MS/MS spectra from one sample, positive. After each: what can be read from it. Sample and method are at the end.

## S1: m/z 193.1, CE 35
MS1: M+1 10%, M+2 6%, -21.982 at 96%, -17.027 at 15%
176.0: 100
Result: Tentative composition C11H17N2O+. The call may need more than this one scan. RT 5.3 min.

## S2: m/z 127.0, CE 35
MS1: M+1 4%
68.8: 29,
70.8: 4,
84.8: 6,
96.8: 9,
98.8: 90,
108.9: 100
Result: Tentative composition C6H7O3+. The call may need more than this one scan. RT 4.5 min.

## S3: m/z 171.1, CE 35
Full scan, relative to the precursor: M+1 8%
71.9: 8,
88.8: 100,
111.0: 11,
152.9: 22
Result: Tentative composition C9H19N2O+. The call may need more than this one scan. RT 0.1 min.

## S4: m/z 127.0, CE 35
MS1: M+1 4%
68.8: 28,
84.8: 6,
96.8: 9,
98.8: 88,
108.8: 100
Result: Tentative composition C6H7O3+. The call may need more than this one scan. RT 3.8 min.

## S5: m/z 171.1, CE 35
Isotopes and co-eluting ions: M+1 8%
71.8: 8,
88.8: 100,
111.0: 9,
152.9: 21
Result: Tentative composition C9H19N2O+. The call may need more than this one scan. RT 4.6 min.

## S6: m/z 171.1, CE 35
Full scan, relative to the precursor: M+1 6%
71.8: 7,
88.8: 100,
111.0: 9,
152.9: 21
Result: Tentative composition C9H19N2O+. The call may need more than this one scan. RT 4.2 min.

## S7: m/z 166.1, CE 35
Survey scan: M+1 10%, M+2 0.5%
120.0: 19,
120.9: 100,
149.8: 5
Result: Tentative composition C9H12NO2+. The call may need more than this one scan. RT 2.6 min.

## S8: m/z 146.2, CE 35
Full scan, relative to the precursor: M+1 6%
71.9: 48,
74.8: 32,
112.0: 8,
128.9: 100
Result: Tentative composition C7H20N3+. The call may need more than this one scan. RT 0.6 min.

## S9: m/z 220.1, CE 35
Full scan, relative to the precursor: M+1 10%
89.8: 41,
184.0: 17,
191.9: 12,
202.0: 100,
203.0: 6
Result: Tentative composition C9H18NO5+. The call may need more than this one scan. RT 4.9 min.

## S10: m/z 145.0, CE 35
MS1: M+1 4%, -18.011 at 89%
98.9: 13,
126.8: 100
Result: Tentative composition C6H9O4+. The call may need more than this one scan. RT 4.1 min.

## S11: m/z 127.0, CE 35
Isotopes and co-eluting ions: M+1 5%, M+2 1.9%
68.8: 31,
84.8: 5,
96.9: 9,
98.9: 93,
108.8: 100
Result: Tentative composition C6H7O3+. The call may need more than this one scan. RT 2.1 min.

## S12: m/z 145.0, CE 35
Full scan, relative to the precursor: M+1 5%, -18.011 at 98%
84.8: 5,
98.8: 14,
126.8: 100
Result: Tentative composition C6H9O4+. The call may need more than this one scan. RT 3.6 min.

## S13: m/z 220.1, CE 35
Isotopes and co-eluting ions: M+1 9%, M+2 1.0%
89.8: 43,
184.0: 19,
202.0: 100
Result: Tentative composition C9H18NO5+. The call may need more than this one scan. RT 3.5 min.

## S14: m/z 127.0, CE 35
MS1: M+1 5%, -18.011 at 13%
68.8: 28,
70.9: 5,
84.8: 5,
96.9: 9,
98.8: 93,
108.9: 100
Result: Tentative composition C6H7O3+. The call may need more than this one scan. RT 3.2 min.

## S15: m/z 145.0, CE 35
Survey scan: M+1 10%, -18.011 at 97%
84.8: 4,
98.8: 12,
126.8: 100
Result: Tentative composition C6H9O4+. The call may need more than this one scan. RT 5.2 min.

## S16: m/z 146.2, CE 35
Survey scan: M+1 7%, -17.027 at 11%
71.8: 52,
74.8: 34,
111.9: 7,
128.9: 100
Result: Tentative composition C7H20N3+. The call may need more than this one scan. RT 0.8 min.

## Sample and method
Species named by the depositors: Solanum lycopersicum
Mass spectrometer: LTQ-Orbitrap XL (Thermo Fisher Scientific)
This injection: isolate: KTP001; dev stage: stage 3 fruit; organism: Solanum lycopersicum; tissue: fruit
Title: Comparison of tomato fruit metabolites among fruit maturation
